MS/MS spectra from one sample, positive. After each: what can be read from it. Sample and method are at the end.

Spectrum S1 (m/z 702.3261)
105.034: 2
163.075: 100 C10H11O2+
343.154: 87 C20H23O5+
360.180: 58 C20H26NO5+
642.209: 1
685.486: 3
702.328: 6 C40H48NO10+ precursor
[2M+NH4]+ of C20H22O5; a weak lead is Di(propylene glycol) dibenzoate, CC(COCC(C)OC(=O)c1ccccc1)OC(=O)c1ccccc1 or something close to it. This ion alone may not settle the call. Confidence 0.65. RT = 1.0 min

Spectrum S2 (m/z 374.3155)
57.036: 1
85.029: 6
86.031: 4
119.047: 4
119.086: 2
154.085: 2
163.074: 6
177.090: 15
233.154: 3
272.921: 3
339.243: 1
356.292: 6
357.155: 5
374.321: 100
Small ions: 119.086 C9H11+, 85.029 C4H5O2+. No confident formula. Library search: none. RT = 1.2 min

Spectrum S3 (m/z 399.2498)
57.073: 4
83.088: 2
85.029: 7 C4H5O2+
86.032: 2
101.096: 5 C6H13O+
119.086: 4 C9H11+
136.083: 2
143.010: 3
199.073: 29 C6H16O5P+
265.134: 4
299.163: 47 C12H28O6P+ (loss of C6H12O)
338.967: 4
340.254: 4
399.250: 100 C18H40O7P+ precursor
[M+H]+ of C18H39O7P, probably Tri(butoxyethyl)phosphate, CCCCOCCOP(=O)(OCCOCCCC)OCCOCCCC. Class: Organic phosphoric acids and derivatives. This scan alone may not settle the call. Confidence 0.85. RT = 1.2 min.
Structure candidates for C18H39O7P [M+H]+, most likely first: 85% Tri(butoxyethyl)phosphate, CCCCOCCOP(=O)(OCCOCCCC)OCCOCCCC; 15% not listed

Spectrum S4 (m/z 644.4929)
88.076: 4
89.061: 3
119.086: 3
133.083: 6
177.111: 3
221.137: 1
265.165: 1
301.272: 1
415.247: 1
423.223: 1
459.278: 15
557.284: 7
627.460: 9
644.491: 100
Tentative composition C32H70NO11+. The call may need more than this one scan. RT = 1.7 min

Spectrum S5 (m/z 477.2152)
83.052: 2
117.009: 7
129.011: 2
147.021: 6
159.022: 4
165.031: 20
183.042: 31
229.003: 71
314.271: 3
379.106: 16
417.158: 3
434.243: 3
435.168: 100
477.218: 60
Tentative composition C22H39O7P2+. RT = 1.7 min

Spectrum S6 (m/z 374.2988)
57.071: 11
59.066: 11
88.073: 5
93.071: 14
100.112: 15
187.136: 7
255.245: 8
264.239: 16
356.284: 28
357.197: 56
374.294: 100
Small ions: 100.112 C6H14N+, 93.071 C7H9+, 57.071 C4H9+. No confident formula. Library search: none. RT = 1.8 min

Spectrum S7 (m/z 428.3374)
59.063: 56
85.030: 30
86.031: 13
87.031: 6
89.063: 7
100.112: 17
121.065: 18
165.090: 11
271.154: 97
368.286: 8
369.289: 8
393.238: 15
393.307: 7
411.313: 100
Precursor loses NH3 to 411.313. Small ions: 100.112 C6H14N+. No confident formula. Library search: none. RT = 1.9 min

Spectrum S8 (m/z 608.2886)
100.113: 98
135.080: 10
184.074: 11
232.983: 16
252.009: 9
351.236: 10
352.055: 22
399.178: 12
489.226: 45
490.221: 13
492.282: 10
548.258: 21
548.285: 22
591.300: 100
Small ions: 100.113 C6H14N+. No confident formula. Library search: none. RT = 2.3 min

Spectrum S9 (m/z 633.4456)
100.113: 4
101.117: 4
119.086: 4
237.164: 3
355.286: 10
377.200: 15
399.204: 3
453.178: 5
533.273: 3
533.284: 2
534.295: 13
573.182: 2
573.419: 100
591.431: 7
Tentative formulas, best first: C36H61N2O7+ 0.13. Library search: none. RT = 2.3 min

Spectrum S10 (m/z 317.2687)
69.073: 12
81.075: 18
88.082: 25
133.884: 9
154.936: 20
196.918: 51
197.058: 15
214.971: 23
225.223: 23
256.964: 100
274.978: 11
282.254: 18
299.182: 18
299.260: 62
Tentative composition C18H37O4+. RT = 2.4 min

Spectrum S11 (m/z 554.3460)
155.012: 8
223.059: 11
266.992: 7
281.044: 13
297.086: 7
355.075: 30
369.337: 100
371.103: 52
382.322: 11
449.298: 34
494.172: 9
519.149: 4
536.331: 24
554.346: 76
Composition C26H53NO9P+; not identified further. RT = 2.5 min

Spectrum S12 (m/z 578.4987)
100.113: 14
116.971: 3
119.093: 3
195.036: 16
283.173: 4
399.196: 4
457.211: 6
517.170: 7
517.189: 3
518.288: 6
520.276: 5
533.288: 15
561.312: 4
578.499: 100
Small ions: 100.113 C6H14N+. No confident formula. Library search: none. RT = 2.6 min

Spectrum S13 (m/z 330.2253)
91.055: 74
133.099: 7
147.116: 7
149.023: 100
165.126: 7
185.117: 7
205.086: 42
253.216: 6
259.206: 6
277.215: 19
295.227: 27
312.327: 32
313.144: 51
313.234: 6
Small ions: 91.055 C7H7+. No confident formula. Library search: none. RT = 2.8 min

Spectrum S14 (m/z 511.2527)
104.107: 2
184.074: 6
213.005: 6
304.868: 2
353.259: 2
377.200: 20
390.972: 14
391.209: 3
395.206: 2
449.806: 3
450.239: 3
450.991: 3
451.235: 100 C24H35O8+ (loss of C2H4O2)
511.257: 33 C26H39O10+ precursor
Tentative composition C26H39O10+. The call may need more than this one scan. Confidence 0.71. RT = 2.9 min

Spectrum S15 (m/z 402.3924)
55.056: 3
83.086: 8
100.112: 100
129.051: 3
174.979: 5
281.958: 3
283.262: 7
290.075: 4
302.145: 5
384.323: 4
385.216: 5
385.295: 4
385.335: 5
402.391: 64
Small ions: 100.112 C6H14N+, 83.086 C6H11+. Tentative formulas, best first: C24H52NO3+ 0.09. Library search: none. RT = 2.9 min

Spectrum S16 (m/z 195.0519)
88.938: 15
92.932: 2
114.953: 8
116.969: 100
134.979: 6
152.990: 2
Likely inorganic or metal-containing ion. Confidence 0.80. RT = 3.2 min

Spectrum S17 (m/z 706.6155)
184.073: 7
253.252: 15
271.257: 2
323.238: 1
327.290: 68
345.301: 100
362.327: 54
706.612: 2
Tentative formulas, best first: C40H84NO8+ 0.19. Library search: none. RT = 3.3 min

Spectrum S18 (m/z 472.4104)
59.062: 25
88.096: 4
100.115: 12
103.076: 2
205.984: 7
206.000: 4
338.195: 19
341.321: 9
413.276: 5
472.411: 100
Small ions: 103.076 C5H11O2+, 59.062 C2H7N2+. No confident formula. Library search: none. RT = 4.0 min

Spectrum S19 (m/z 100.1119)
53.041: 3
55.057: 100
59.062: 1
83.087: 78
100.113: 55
Tentative composition C6H14N+. This scan alone may not settle the call. RT = 4.1 min

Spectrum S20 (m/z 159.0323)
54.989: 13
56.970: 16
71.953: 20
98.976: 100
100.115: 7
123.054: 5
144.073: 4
Likely inorganic or metal-containing ion. Confidence 0.80. RT = 4.2 min

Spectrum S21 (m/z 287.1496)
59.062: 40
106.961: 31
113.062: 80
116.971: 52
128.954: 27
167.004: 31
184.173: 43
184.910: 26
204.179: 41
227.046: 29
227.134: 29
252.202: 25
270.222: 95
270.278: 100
Tentative composition C14H23O6+. This ion alone may not settle the call. Some main peaks are unassigned, so the spectrum may be mixed. RT = 4.3 min

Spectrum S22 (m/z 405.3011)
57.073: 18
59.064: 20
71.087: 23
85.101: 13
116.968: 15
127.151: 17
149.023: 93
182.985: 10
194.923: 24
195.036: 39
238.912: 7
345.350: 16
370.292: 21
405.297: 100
Small ions: 85.101 C6H13+, 71.087 C5H11+. No confident formula. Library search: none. RT = 4.5 min

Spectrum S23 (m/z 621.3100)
215.143: 5 C15H19O+
223.052: 13 C11H12O3P+
241.061: 2
271.206: 11 C19H27O+
279.115: 14
297.125: 2
335.177: 15
397.059: 5
433.154: 6 C19H31O7P2+ (loss of C14H20)
453.122: 22 C21H27O7P2+ (loss of C12H24)
509.183: 59
565.247: 39 C29H43O7P2+ (loss of C4H8)
619.320: 2
621.308: 100 C33H51O7P2+ precursor
Likely formula C33H50O7P2 ([M+H]+, ion C33H51O7P2+). Class: Benzene and substituted derivatives. Confidence 0.95. RT = 4.8 min.
Structure candidates for C33H50O7P2 [M+H]+, most likely first: 30% CC(C)(C)c1ccc(OP2OCC3(CO2)COP(=O)(Oc2ccc(C(C)(C)C)cc2C(C)(C)C)OC3)c(C(C)(C)C)c1; 4% CC(C)(C)c1ccc(OP2(=O)OCC3(CO2)COP(=O)(c2ccc(C(C)(C)C)cc2C(C)(C)C)OC3)c(C(C)(C)C)c1 (in silico); 66% not listed

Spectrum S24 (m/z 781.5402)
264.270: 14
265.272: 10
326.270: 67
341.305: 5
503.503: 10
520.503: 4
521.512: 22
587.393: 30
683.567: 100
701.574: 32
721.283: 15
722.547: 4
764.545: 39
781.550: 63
Precursor loses HPO3 to 701.574, H3PO4 to 683.567. No confident formula. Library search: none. RT = 5.0 min

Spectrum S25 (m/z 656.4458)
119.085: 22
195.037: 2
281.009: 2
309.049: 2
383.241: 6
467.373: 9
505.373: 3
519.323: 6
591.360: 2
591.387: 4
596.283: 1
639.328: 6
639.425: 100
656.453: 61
Precursor loses NH3 to 639.425. Small ions: 119.085 C9H11+. No confident formula. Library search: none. RT = 5.1 min

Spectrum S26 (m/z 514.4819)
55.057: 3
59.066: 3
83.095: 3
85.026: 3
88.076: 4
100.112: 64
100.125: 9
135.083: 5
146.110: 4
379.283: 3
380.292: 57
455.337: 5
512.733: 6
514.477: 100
Small ions: 100.112 C6H14N+, 88.076 C4H10NO+. No confident formula. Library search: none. RT = 5.6 min

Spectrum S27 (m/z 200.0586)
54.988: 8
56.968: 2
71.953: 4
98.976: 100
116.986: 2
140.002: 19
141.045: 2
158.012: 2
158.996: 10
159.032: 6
Reads as calcium adduct ion (CaC7H14NO3+). Confidence 0.58. RT = 5.7 min

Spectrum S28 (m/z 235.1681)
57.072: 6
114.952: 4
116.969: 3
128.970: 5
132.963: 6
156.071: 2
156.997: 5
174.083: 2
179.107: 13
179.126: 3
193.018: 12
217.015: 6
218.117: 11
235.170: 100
Tentative composition C15H23O2+. RT = 5.7 min

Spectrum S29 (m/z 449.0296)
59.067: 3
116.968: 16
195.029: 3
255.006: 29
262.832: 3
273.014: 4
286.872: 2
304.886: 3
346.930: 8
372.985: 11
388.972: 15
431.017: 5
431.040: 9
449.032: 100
Likely inorganic or metal-containing ion. Confidence 0.80. RT = 5.8 min

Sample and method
Species: Mus musculus
Time: 36 weeks of age
Method: QTOF positive mode
Treatment: control diet
Strain: BTBR
Genotype: ob/+ heterozygote
Material: sciatic nerve
Title: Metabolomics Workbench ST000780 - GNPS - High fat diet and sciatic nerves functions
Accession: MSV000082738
